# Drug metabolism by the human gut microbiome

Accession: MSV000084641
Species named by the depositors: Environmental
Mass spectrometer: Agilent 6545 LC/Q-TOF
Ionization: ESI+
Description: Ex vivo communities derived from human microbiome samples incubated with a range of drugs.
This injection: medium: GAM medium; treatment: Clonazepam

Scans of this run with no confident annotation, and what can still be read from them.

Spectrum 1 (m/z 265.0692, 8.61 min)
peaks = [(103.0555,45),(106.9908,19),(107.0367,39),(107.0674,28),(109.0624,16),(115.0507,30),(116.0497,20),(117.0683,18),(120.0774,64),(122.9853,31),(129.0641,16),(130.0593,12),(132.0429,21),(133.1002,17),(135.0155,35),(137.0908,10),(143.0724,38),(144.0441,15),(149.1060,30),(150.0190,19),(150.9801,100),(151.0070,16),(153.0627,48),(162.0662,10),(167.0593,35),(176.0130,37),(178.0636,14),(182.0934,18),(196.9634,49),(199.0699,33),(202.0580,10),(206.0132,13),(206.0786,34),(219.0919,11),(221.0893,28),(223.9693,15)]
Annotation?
Composition C12H10N4NaO2+; not identified further. Another ion of the same compound would help confirm this.

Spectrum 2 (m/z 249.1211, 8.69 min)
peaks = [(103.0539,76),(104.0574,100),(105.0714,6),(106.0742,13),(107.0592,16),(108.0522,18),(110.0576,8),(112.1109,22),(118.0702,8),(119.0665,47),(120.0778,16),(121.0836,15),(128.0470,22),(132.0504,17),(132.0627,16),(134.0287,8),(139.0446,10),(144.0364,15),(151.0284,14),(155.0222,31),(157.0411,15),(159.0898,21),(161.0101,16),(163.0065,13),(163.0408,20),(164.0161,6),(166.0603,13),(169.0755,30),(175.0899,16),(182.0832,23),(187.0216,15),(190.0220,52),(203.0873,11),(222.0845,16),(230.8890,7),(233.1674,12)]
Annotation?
Tentative composition C13H17N2O3+. Another ion of the same compound would help confirm this.
Peak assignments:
- 169.0755 C11H9N2+ (loss of C2H8O3)
- 159.0898 C10H11N2+ (loss of C3H6O3)
- 112.1109 C7H14N+
- 107.0592 C6H7N2+
- 103.0539 C8H7+

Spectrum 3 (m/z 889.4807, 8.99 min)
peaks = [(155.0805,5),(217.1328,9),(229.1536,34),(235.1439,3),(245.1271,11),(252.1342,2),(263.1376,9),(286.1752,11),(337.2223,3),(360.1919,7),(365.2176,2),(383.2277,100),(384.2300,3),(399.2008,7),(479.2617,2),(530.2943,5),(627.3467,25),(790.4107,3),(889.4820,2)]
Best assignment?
Tentatively CCC(C)C(NC(=O)C1CCCN1C(=O)CNC(=O)C1CCCN1C(=O)C(Cc1ccccc1)NC(=O)C1CCCN1C(=O)C(Cc1ccc(O)cc1)NC(=O)C(N)C(C)C)C(=O)O or a related isomer (C46H64N8O10, [M+H]+). Class: Carboxylic acids and derivatives.
Peak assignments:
- 889.4820 C46H65N8O10+ (precursor)
- 245.1271 C14H17N2O2+
- 229.1536 C11H21N2O3+
- 217.1328 C13H17N2O+
- 155.0805 C7H11N2O2+
Possible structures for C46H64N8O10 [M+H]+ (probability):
- CCC(C)C(NC(=O)C1CCCN1C(=O)CNC(=O)C1CCCN1C(=O)C(Cc1ccccc1)NC(=O)C1CCCN1C(=O)C(Cc1ccc(O)cc1)NC(=O)C(N)C(C)C)C(=O)O (0.38)
- something else (0.62)

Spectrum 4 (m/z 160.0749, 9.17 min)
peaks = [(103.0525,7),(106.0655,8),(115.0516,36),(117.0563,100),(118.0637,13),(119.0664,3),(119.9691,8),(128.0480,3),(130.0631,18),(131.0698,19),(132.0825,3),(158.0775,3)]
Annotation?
Mass differences fit CH2O to 130.0631, C2H2O to 118.0637. By mass alone: 106.0655 C7H8N+. No formula scored well. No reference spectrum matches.

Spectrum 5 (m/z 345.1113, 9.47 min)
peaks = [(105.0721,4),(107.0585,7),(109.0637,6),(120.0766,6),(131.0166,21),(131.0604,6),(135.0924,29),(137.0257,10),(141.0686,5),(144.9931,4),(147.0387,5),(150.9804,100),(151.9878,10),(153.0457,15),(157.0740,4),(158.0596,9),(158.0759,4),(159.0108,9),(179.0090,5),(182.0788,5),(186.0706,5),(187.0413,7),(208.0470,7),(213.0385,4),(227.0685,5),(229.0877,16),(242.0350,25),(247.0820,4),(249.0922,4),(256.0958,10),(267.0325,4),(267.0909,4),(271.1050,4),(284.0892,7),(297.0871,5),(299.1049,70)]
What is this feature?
Mass differences fit CH2O2 to 299.1049. Tentative formulas, best first: C14H21N2O6S+ (97% of fragment height). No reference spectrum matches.

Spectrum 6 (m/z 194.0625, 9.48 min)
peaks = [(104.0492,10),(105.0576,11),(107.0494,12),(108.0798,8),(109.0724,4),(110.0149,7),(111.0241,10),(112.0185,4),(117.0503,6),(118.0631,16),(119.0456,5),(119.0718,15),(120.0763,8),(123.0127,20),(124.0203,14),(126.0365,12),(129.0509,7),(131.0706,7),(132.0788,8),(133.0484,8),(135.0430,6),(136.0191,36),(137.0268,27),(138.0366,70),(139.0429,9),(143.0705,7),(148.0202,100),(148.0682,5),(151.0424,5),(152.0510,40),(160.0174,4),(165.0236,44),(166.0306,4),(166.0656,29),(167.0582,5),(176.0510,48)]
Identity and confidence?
Tentative composition C10H12NOS+.
Peak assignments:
- 176.0510 C10H10NS+ (loss of H2O)
- 152.0510 C8H10NS+ (loss of C2H2O)
- 148.0202 C8H6NS+ (loss of C2H6O)
- 138.0366 C7H8NS+ (loss of C3H4O)
- 126.0365 C6H8NS+ (loss of C4H4O)
- 124.0203 C6H6NS+ (loss of C4H6O)
- 108.0798 C7H10N+ (loss of C3H2OS)
- 107.0494 C7H7O+ (loss of C3H5NS)
- 104.0492 C7H6N+ (loss of C3H6OS)
Possible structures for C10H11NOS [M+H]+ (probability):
- 4-ethyl-1,4-benzothiazin-3-one, CCN1C(=O)CSc2ccccc21 (0.15)
- something else (0.85)

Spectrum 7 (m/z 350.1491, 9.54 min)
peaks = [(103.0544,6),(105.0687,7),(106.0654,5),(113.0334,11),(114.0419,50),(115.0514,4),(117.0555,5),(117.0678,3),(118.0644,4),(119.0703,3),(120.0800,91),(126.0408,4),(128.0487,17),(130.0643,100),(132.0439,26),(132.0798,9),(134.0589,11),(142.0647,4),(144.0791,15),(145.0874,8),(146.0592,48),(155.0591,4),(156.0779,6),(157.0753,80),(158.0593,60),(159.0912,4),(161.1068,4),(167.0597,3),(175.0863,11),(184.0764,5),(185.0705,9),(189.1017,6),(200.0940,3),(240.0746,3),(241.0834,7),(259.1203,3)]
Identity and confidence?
Tentatively O=C1NC(Cc2ccccc2)C(=O)N2C1CC1(O)c3ccccc3NC21 or a related isomer (C20H19N3O3, [M+H]+).
Peak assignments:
- 189.1017 C11H13N2O+
- 185.0705 C11H9N2O+
- 184.0764 C12H10NO+
- 175.0863 C10H11N2O+
- 161.1068 C10H13N2+
- 158.0593 C10H8NO+
- 157.0753 C10H9N2+
- 155.0591 C10H7N2+
- 146.0592 C9H8NO+
- 144.0791 C10H10N+
- 142.0647 C10H8N+
- 134.0589 C8H8NO+
- 132.0798 C9H10N+
- 132.0439 C8H6NO+
- 130.0643 C9H8N+
- 128.0487 C9H6N+
- 120.0800 C8H10N+
- 117.0555 C5H9O3+
- 113.0334 C4H5N2O2+
- 106.0654 C7H8N+
- 105.0687 C8H9+
- 103.0544 C8H7+
Possible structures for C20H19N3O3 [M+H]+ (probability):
- O=C1NC(Cc2ccccc2)C(=O)N2C1CC1(O)c3ccccc3NC21 (0.42)
- something else (0.58)

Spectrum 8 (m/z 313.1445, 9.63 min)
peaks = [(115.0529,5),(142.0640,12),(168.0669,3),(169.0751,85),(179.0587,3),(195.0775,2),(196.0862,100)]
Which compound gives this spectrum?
Ion C20H17N4+, likely [M+H]+ of C20H16N4; structure open.
Peak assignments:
- 196.0862 C12H10N3+
- 169.0751 C11H9N2+
- 142.0640 C10H8N+
- 115.0529 C9H7+

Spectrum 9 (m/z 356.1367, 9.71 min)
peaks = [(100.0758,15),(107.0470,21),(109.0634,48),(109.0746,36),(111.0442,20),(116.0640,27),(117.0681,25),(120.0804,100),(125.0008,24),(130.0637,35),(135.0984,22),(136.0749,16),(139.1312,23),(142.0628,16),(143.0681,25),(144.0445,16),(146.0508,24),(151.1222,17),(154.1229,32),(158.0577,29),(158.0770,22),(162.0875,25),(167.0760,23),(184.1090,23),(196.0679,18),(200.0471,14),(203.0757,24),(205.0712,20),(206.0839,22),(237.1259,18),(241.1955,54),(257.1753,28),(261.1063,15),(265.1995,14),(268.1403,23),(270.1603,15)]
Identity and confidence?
By mass alone: 154.1229 C9H16NO+, 151.1222 C9H15N2+, 120.0804 C8H10N+. Often a marker: 120.0804 (phenylalanine immonium); isomers are possible. No formula scored well. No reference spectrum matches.

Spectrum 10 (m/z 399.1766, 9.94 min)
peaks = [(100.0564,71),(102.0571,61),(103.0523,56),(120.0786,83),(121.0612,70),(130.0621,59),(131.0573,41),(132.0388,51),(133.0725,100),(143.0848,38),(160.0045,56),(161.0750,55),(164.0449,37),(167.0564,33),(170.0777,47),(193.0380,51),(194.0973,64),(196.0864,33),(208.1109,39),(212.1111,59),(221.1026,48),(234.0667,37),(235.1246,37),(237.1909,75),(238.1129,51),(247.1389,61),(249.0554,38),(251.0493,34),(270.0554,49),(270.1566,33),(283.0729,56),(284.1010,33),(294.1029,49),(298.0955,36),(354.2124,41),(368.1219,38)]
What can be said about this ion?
Tentative composition C21H28NaO6+. Another ion of the same compound would help confirm this. Some main peaks are unassigned, so the spectrum may be mixed.

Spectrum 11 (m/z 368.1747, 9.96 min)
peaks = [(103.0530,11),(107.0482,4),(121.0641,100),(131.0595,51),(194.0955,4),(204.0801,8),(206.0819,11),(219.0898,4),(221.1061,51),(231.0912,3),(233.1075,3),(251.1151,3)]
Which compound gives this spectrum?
Tentative composition C24H22N3O+.
Peak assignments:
- 221.1061 C15H13N2+
- 204.0801 C15H10N+
- 131.0595 C8H7N2+
- 121.0641 C8H9O+
- 107.0482 C7H7O+
- 103.0530 C8H7+

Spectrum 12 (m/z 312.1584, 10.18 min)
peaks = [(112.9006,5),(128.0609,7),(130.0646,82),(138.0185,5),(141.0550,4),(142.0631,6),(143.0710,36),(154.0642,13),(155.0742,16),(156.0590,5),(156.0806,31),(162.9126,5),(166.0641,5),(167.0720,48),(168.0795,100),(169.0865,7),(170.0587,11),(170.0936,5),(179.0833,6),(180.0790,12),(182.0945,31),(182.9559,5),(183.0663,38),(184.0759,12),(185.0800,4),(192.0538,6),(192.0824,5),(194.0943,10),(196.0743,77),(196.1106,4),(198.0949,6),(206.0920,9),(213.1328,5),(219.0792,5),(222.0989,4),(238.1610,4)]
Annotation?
Ion C19H22NO3+, likely [M+H]+ of C19H21NO3; structure open.
Peak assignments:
- 219.0792 C16H11O+ (loss of C3H11NO2)
- 196.0743 C13H10NO+
- 194.0943 C14H12N+
- 184.0759 C12H10NO+
- 182.0945 C13H12N+
- 180.0790 C13H10N+
- 179.0833 C14H11+
- 170.0587 C11H8NO+
- 169.0865 C9H13O3+
- 168.0795 C12H10N+
- 166.0641 C12H8N+
- 156.0806 C11H10N+
- 154.0642 C11H8N+
- 143.0710 C7H11O3+
- 141.0550 C7H9O3+
- 138.0185 C6H4NO3+
- 130.0646 C9H8N+

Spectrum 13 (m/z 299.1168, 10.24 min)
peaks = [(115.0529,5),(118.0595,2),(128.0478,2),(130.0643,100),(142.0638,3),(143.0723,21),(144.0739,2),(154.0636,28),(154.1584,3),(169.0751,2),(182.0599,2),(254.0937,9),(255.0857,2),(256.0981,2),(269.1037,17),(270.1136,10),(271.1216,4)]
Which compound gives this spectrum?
Tentative composition C20H15N2O+.
Peak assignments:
- 254.0937 C19H12N+ (loss of CH3NO)
- 154.0636 C11H8N+
- 130.0643 C9H8N+
- 115.0529 C9H7+

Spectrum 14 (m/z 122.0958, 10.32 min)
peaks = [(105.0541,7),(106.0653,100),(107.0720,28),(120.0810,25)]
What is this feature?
Tentatively N,N-Dimethylaniline, CN(C)c1ccccc1 or a related isomer (C8H11N, [M+H]+).
Peak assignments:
- 106.0653 C7H8N+ (loss of CH4)
Possible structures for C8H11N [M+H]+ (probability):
- N,N-Dimethylaniline, CN(C)c1ccccc1 (0.34)
- 2,4,6-Trimethylpyridine, Cc1cc(C)nc(C)c1 (0.05)
- something else (0.61)

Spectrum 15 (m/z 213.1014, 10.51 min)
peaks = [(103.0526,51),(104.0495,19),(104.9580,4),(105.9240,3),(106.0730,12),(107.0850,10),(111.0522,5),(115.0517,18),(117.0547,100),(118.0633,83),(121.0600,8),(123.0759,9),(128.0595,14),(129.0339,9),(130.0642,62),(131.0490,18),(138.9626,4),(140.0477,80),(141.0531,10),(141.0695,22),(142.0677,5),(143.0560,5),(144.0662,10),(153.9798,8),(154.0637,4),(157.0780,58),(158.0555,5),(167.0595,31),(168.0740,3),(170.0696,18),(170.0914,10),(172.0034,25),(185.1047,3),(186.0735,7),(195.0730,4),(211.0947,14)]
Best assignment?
Tentative composition C13H13N2O+.
Peak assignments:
- 167.0595 C11H7N2+ (loss of C2H6O)
- 141.0695 C11H9+ (loss of C2H4N2O)
- 140.0477 C10H6N+ (loss of C3H7NO)
- 131.0490 C9H7O+ (loss of C4H6N2)
- 130.0642 C9H8N+ (loss of C4H5NO)
- 129.0339 C9H5O+ (loss of C4H8N2)
- 118.0633 C8H8N+ (loss of C5H5NO)
- 104.0495 C7H6N+
- 103.0526 C8H7+
Possible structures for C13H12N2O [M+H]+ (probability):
- 1-phenyl-6,7-dihydro-5H-indazol-4-one, O=C1CCCc2c1cnn2-c1ccccc1 (0.38)
- something else (0.62)

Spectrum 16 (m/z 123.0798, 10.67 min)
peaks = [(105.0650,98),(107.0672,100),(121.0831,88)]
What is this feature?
Tentative composition C8H11O+. Some main peaks are unassigned, so the spectrum may be mixed.
